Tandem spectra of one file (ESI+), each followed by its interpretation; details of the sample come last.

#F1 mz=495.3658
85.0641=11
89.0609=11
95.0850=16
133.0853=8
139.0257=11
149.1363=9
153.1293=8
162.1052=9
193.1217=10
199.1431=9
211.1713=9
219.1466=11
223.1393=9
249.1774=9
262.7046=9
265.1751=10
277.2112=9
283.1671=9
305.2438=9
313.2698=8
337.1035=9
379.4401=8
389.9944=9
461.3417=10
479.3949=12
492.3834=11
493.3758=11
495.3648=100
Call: Tentative composition C27H52NaO6+. This ion alone may not settle the call. Observed at 477 s.

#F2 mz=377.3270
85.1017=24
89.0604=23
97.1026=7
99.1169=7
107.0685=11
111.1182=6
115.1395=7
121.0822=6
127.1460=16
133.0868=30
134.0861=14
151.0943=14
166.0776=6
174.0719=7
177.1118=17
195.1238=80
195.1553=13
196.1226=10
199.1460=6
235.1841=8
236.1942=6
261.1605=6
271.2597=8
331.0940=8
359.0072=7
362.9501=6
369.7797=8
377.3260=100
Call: Tentative composition C21H45O5+. Confidence 0.76. Observed at 404 s.
Candidates for C21H44O5 [M+H]+, with the chance of each: 2-[2-[2-(2-tridecoxyethoxy)ethoxy]ethoxy]ethanol, CCCCCCCCCCCCCOCCOCCOCCOCCO: 29%; 2-[2-[2-(2-tridecan-5-yloxyethoxy)ethoxy]ethoxy]ethanol, CCCCCCCCC(CCCC)OCCOCCOCCOCCO: 9%; 2-[2-[2-[2-(11-methyldodecoxy)ethoxy]ethoxy]ethoxy]ethanol, CC(C)CCCCCCCCCCOCCOCCOCCOCCO: 8%; 2-[2-[2-(2-tridecan-6-yloxyethoxy)ethoxy]ethoxy]ethanol, CCCCCCCC(CCCCC)OCCOCCOCCOCCO: 6%; 2-[2-[2-(2-tridecan-7-yloxyethoxy)ethoxy]ethoxy]ethanol, CCCCCCC(CCCCCC)OCCOCCOCCOCCO: 6%; other: 42%
Fragment ions: m/z 85.1017 C6H13+; m/z 99.1169 C7H15+; m/z 195.1238 C8H19O5+; m/z 377.3260 C21H45O5+ (precursor)

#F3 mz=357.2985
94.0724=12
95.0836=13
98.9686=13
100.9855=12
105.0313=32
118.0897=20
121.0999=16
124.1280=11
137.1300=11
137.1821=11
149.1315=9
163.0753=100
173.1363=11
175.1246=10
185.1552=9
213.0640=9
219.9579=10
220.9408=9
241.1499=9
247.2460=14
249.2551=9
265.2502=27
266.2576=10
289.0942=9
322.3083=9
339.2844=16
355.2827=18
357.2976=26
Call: Composition C21H41O4+; not identified further. This scan alone may not settle the call. Observed at 447 s.

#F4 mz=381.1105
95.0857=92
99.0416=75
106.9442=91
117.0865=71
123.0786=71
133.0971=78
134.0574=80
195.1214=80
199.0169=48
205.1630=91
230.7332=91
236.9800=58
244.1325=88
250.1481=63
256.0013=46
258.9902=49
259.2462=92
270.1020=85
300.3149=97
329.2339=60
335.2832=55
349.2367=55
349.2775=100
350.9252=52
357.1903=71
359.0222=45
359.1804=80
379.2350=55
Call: By mass alone: 133.0971 C5H13N2O2+, 95.0857 C7H11+. Observed at 518 s.

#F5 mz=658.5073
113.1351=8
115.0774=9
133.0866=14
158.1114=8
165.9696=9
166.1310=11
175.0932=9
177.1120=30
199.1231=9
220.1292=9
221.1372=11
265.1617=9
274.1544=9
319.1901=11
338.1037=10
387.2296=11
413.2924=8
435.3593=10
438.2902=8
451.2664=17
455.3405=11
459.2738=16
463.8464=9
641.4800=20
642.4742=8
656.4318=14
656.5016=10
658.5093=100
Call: Mass differences fit NH3 to 641.4800. By mass alone: 133.0866 C6H13O3+. Commonly read as 133.0866 (polyethylene glycol unit), though other structures fit. Observed at 430 s.

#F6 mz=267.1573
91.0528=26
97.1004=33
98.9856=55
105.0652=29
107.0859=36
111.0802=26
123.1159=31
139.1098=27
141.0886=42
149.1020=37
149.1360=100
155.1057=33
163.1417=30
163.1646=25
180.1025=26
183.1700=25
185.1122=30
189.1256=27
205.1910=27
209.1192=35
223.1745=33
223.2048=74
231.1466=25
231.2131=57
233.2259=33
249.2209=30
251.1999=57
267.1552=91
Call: By mass alone: 105.0652 C3H9N2O2+, 97.1004 C7H13+. Observed at 352 s.

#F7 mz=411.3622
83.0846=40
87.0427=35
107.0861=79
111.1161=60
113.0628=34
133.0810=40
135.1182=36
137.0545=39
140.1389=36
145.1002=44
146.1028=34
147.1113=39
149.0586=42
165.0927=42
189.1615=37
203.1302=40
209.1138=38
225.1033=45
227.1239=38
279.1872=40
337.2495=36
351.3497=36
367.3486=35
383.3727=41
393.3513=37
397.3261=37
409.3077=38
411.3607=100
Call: Tentative composition C29H47O+. Much of the strong signal is not assigned to this ion. Observed at 442 s.

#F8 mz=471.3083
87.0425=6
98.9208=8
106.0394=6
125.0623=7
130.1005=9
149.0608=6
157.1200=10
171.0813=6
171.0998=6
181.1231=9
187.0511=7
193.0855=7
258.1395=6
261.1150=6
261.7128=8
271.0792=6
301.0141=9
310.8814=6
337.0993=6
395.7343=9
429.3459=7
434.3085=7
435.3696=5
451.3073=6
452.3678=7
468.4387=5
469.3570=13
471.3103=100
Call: Tentative composition C27H44NaO5+. This ion alone may not settle the call. Observed at 530 s.

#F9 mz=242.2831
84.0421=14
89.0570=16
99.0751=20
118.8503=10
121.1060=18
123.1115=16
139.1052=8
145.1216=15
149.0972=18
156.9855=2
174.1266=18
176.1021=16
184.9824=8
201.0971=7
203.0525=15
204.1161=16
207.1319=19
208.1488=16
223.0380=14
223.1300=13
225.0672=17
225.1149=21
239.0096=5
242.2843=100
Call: Tentative composition C16H36N+. This scan alone may not settle the call. Much of the strong signal is not assigned to this ion. Observed at 448 s.

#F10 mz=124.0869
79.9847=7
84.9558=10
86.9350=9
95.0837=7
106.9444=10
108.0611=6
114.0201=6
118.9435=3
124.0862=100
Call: Tentative composition C6H10N3+. Observed at 599 s.

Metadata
Sample origin: Homo sapiens
MS platform: maXis
Preparation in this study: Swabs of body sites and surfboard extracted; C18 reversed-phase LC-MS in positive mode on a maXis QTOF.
Material: skin swab: Foot
Method: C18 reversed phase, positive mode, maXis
Dataset: Surferbiome Ireland
Tags: surfer, american gut
Repository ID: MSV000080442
